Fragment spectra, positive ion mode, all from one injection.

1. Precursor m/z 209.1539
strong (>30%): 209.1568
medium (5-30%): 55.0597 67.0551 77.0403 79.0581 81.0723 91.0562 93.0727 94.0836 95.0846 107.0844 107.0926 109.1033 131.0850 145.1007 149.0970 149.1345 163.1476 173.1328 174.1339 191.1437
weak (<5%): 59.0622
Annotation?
Neutral losses: H2O to 191.1437, C2H4O2 to 149.1345. Small ions: 149.0970 C10H13O+, 67.0551 C5H7+. No formula scored well. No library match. Retention 3.1 min.

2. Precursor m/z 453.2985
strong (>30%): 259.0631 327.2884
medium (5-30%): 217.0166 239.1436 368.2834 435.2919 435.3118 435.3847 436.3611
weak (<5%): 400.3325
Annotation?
Tentative composition C22H46O7P+. This scan alone may not settle the call. Retention 3.4 min.

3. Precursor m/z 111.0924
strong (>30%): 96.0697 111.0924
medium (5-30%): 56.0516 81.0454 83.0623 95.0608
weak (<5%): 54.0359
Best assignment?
Neutral losses: C2H4 to 83.0623. Small ions: 95.0608 C5H7N2+, 81.0454 C4H5N2+. No formula scored well. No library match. Retention 4.4 min.

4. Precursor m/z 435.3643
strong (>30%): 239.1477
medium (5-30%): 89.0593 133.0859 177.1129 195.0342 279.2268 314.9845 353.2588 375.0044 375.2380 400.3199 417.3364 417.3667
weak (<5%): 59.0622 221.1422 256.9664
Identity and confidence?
Composition C24H51O6+; not identified further. Retention 2.6 min.

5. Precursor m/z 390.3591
strong (>30%): 311.2939 [C20H39O2+ (loss of C2H9NO2)] 355.3201 [C22H43O3+ (loss of H2O + NH3)] 373.3323 [C22H45O4+ (loss of NH3)]
medium (5-30%): 57.0740 116.9666 117.9714 195.0364 196.0393 263.2753 [C19H35+] 281.2837 [C19H37O+] 299.3015 372.0586 390.3541 [precursor]
Best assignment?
C22H48NO4+; most likely C22H44O4 as [M+NH4]+. No structure assigned. Retention 4.3 min.

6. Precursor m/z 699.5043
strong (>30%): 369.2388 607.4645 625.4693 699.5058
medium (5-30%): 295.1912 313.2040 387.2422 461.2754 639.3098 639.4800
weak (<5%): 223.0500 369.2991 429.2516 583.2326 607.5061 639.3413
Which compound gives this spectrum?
Candidate ion formulas, none certain: C38H72N2O7P+ 0.11. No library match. Retention 2.8 min.

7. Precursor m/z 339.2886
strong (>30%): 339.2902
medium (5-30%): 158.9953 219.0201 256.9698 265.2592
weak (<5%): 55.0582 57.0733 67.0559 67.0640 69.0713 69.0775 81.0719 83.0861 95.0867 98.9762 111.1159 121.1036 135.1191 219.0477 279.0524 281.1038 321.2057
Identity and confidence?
Tentative composition C21H39O3+. This scan alone may not settle the call. Retention 3.0 min.

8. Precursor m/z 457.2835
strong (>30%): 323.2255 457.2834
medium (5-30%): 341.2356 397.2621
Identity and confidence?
Candidate ion formulas, none certain: C30H37N2O2+ 0.15. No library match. Retention 3.9 min.

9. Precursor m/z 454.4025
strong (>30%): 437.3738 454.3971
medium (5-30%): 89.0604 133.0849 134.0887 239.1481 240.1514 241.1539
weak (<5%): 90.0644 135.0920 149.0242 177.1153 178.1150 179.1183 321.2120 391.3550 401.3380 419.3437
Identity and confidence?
Small ions: 135.0920 C8H11N2+, 89.0604 C4H9O2+. Possible markers: 89.0604 (polyethylene glycol unit). No formula scored well. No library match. Retention 2.6 min.

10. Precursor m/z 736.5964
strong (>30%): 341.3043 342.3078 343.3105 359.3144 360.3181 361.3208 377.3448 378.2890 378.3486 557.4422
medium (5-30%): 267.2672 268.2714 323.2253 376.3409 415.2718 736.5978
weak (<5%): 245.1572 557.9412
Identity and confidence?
Candidate ion formulas, none certain: C44H83NO5P+ 0.12. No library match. Retention 3.7 min.

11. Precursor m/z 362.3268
strong (>30%): 327.2898 [C20H39O3+ (loss of H2O + NH3)] 345.3002 [C20H41O4+ (loss of NH3)]
medium (5-30%): 253.2529 [C17H33O+] 271.2632 [C17H35O2+ (loss of C3H9NO2)] 362.3263 [precursor]
weak (<5%): 57.0724 71.0871 95.0869 [C7H11+] 283.2636 [C18H35O2+ (loss of C2H9NO2)]
What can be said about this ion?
Probably MG 17:0, C20H40O4, as [M+NH4]+. Retention 3.3 min.

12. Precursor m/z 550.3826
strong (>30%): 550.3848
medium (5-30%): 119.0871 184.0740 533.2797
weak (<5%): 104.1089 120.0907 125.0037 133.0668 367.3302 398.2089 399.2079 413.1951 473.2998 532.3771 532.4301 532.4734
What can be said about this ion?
Composition C28H57NO7P+; not identified further. Retention 2.7 min.

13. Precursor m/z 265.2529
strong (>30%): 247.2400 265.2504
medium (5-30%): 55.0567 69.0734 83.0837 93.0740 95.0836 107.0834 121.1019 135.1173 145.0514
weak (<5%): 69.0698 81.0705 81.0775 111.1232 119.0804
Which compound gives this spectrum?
Small ions: 135.1173 C10H15+, 121.1019 C9H13+, 81.0705 C6H9+, 69.0698 C5H9+. No formula scored well. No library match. Retention 3.2 min.

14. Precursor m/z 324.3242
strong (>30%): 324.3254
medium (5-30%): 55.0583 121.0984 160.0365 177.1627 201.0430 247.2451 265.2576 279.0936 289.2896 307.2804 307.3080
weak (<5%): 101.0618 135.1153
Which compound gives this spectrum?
Composition C21H42NO+; not identified further. This scan alone may not settle the call. Retention 4.2 min.

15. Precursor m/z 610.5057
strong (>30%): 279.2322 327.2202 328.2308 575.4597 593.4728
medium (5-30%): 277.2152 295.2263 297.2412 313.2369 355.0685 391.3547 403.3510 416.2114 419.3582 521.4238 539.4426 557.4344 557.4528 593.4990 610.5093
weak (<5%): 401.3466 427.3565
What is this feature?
Tentative composition C36H68NO6+. This scan alone may not settle the call. Retention 2.5 min.

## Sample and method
Organism: Homo sapiens
Clinical group: healthy control
Method: positive mode QTOF
Material: fasted plasma
Study: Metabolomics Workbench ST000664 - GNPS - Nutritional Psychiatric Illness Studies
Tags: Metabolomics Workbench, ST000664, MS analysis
